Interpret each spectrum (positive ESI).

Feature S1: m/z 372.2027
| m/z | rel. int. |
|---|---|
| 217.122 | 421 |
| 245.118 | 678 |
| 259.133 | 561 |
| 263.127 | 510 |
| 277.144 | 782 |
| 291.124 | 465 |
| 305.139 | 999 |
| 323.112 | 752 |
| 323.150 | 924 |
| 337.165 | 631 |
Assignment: Likely calcium adduct ion: CaC17H34NO5+. Eluted at 4.6 min.

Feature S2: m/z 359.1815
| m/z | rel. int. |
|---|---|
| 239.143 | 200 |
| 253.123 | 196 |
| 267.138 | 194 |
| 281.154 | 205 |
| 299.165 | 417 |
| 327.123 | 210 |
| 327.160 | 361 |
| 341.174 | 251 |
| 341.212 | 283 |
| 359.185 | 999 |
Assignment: Ion formula probably C19H28NaO5+. Another ion of the same compound would help confirm this. Eluted at 5.1 min.
Annotated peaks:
359.185: C19H28NaO5+ precursor
341.174: C19H26NaO4+ loss of H2O
327.160: C18H24NaO4+ loss of CH4O
281.154: C19H21O2+ loss of H7NaO3
267.138: C18H19O2+ loss of CH9NaO3
253.123: C17H17O2+ loss of C2H11NaO3
239.143: C17H19O+ loss of C2H9NaO4

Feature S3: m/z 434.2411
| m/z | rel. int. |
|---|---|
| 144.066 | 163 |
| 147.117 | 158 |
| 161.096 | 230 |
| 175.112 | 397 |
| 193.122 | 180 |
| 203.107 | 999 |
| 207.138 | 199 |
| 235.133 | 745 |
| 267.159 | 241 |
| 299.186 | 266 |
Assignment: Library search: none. Tentative formulas, best first: C20H36NO9+ (96% of fragment height). By mass alone: 147.117 C11H15+, 144.066 C6H10NO3+. Eluted at 5.2 min.

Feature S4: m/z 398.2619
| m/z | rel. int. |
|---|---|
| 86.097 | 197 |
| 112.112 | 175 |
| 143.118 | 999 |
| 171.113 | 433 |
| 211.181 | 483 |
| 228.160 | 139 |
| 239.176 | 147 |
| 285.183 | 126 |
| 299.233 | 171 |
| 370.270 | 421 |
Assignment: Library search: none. No formula scored well. By mass alone: 112.112 C7H14N+, 86.097 C5H12N+. Often a marker: 86.097 (leucine or isoleucine immonium); isomers are possible. Eluted at 5.4 min.

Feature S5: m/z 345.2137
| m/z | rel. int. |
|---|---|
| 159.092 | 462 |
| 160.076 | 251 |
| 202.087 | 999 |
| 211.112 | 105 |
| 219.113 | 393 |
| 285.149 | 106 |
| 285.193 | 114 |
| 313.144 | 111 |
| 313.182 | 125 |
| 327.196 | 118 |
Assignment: Ion formula probably C15H29N4O5+. This spectrum alone may not be enough to confirm it. Eluted at 5.4 min.
Annotated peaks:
285.193: C13H25N4O3+ loss of C2H4O2
219.113: C12H15N2O2+ loss of C3H14N2O3
211.112: C13H13N3+•
202.087: C12H12NO2+ loss of C3H17N3O3
160.076: C10H10NO+ loss of C5H19N3O4
159.092: C10H11N2+ loss of C5H18N2O5

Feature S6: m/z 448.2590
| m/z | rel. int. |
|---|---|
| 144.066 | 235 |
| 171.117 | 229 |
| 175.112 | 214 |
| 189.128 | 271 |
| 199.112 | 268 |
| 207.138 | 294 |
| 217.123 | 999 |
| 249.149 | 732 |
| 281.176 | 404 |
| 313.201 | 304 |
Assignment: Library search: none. No formula scored well. By mass alone: 171.117 C13H15+, 144.066 C6H10NO3+. Eluted at 5.4 min.

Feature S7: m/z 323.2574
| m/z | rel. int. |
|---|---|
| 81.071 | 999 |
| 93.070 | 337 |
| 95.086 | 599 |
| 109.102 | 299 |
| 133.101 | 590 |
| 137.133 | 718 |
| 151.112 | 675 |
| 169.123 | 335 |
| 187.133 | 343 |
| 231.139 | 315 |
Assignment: Likely formula C20H34O3 ([M+H]+, ion C20H35O3+). Eluted at 5.5 min.
Annotated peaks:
187.133: C10H19O3+ loss of C10H16
169.123: C10H17O2+ loss of C10H18O
151.112: C10H15O+ loss of C10H20O2
137.133: C10H17+ loss of C10H18O3
133.101: C10H13+ loss of C10H22O3
109.102: C8H13+
95.086: C7H11+
93.070: C7H9+
81.071: C6H9+

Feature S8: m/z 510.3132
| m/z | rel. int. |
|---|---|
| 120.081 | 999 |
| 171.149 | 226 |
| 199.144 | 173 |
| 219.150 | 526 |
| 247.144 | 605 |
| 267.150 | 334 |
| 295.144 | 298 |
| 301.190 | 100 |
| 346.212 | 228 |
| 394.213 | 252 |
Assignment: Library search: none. No formula scored well. By mass alone: 120.081 C8H10N+. Often a marker: 120.081 (phenylalanine immonium); isomers are possible. Eluted at 5.6 min.

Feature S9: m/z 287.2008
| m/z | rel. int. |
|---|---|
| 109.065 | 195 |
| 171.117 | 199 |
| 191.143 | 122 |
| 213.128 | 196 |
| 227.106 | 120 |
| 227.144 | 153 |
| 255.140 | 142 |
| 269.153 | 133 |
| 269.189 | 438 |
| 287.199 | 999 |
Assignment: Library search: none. No formula scored well. By mass alone: 171.117 C13H15+. Eluted at 5.7 min.

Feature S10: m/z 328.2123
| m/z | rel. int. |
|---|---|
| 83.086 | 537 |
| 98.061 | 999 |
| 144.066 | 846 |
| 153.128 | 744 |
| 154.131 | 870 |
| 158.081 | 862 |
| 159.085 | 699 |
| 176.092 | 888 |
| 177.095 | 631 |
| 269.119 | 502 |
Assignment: Ion formula probably C17H30NO5+. Eluted at 5.8 min.
Annotated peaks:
176.092: C7H14NO4+ loss of C10H16O
158.081: C7H12NO3+ loss of C10H18O2
153.128: C10H17O+ loss of C7H13NO4
144.066: C6H10NO3+ loss of C11H20O2
98.061: C5H8NO+
83.086: C6H11+

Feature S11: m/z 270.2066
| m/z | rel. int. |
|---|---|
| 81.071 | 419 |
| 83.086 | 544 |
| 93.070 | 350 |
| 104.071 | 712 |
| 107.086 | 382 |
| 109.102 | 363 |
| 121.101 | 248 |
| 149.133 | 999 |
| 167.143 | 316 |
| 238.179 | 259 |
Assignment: Tentatively the lipid FA 12:1 amide of alanine (C15H27NO3, [M+H]+). Eluted at 6.0 min.
Annotated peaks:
167.143: C11H19O+ loss of C4H9NO2
149.133: C11H17+ loss of C4H11NO3
121.101: C9H13+ loss of C6H15NO3
109.102: C8H13+ loss of C7H15NO3
107.086: C8H11+ loss of C7H17NO3
104.071: C4H10NO2+ loss of C11H18O
93.070: C7H9+ loss of C8H19NO3
83.086: C6H11+ loss of C9H17NO3
81.071: C6H9+ loss of C9H19NO3

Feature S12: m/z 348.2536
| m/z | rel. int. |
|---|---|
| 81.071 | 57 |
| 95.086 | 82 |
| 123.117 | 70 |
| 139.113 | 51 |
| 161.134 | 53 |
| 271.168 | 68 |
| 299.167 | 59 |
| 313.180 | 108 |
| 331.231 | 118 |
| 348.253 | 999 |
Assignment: Composition C21H34NO3+; not identified further. Eluted at 6.0 min.

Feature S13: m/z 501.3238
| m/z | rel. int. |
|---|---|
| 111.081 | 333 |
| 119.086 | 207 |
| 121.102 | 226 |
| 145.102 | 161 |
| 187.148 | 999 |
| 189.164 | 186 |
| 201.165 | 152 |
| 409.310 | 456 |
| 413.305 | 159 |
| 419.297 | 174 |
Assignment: Likely formula C30H44O6 ([M+H]+, ion C30H45O6+). Eluted at 6.1 min.
Annotated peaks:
419.297: C29H39O2+ loss of CH6O4
413.305: C27H41O3+ loss of C3H4O3
409.310: C28H41O2+ loss of C2H4O4
201.165: C15H21+
189.164: C14H21+
187.148: C14H19+
145.102: C11H13+
121.102: C9H13+
119.086: C9H11+
111.081: C7H11O+

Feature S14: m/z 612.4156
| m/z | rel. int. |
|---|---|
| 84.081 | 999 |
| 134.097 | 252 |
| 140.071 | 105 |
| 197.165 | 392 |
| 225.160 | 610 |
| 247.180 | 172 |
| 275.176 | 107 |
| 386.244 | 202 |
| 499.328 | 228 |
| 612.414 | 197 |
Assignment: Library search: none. No formula scored well. By mass alone: 134.097 C9H12N+, 84.081 C5H10N+. Often a marker: 84.081 (lysine or pipecolate immonium); isomers are possible. Eluted at 6.2 min.

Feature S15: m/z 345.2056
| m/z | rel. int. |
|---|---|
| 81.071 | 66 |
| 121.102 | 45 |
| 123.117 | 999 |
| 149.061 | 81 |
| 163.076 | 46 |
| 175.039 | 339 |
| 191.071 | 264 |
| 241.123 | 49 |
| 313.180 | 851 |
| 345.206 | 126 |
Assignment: Likely formula C21H28O4 ([M+H]+, ion C21H29O4+). Eluted at 6.5 min.
Annotated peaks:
345.206: C21H29O4+ precursor
313.180: C20H25O3+ loss of CH4O
241.123: C16H17O2+ loss of C5H12O2
191.071: C11H11O3+ loss of C10H18O
175.039: C10H7O3+ loss of C11H22O
163.076: C10H11O2+ loss of C11H18O2
149.061: C9H9O2+ loss of C12H20O2
123.117: C9H15+
121.102: C9H13+
81.071: C6H9+

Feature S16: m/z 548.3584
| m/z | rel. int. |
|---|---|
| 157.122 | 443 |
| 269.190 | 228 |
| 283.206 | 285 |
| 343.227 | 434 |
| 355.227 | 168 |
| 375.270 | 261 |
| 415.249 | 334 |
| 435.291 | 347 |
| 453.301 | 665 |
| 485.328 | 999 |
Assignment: Ion formula probably C31H50NO7+. Eluted at 7.1 min.
Annotated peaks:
485.328: C30H45O5+ loss of CH5NO2
453.301: C29H41O4+ loss of C2H9NO3
435.291: C29H39O3+ loss of C2H11NO4
415.249: C25H35O5+ loss of C6H15NO2
355.227: C23H31O3+ loss of C8H19NO4
343.227: C22H31O3+
283.206: C20H27O+
269.190: C19H25O+
157.122: C9H17O2+

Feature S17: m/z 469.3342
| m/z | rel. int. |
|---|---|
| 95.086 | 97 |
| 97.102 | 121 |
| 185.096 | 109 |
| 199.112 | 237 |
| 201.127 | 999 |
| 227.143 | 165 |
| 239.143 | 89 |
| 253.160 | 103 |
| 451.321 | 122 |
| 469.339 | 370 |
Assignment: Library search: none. Tentative formulas, best first: C30H45O4+ (100% of fragment height); C27H49O4S+ (95% of fragment height). Assuming C30H45O4+: peaks explained: 451.321 C30H43O3+, 253.160 C18H21O+, 239.143 C17H19O+, 227.143 C16H19O+, 201.127 C14H17O+, 199.112 C14H15O+, 185.096 C13H13O+, 97.102 C7H13+, 95.086 C7H11+. Eluted at 7.1 min.

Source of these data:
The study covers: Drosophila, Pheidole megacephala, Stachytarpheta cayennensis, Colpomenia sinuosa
Instrument: Q Exactive
Preparation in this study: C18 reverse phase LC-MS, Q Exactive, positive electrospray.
Sample: method: C18 reverse phase, positive mode, Q Exactive; extract: methanol (100%); material: seawater dissolved organic matter; latitude and longitude as deposited: 21.64 N, 158.06 W
Study: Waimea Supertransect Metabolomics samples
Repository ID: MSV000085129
